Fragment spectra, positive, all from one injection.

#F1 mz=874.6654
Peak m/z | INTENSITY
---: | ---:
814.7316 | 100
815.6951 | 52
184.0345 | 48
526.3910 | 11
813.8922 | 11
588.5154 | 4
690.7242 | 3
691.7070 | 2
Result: Ion formula probably C52H93NO7P+. This scan alone may not settle the call. Much of the strong signal is not assigned to this ion. It comes off at 22.7 min.

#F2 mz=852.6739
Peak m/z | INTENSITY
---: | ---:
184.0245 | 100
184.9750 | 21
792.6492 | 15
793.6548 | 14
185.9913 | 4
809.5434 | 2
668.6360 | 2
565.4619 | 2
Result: Ion formula probably C50H93NO7P+. The selected precursor is its M+2 isotope peak. It comes off at 22.7 min.

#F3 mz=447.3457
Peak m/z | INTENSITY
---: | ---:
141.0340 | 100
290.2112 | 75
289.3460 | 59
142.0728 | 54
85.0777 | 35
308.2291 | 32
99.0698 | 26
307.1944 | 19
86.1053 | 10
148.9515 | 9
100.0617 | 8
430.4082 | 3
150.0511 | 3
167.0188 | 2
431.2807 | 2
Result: Ion formula probably C28H47O4+. Much of the strong signal is not assigned to this ion. It comes off at 22.7 min.

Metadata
MS platform: LTQ Velos ETD
Method: LC-MS/MS lipidomics positive mode
Run type: pooled QC
Data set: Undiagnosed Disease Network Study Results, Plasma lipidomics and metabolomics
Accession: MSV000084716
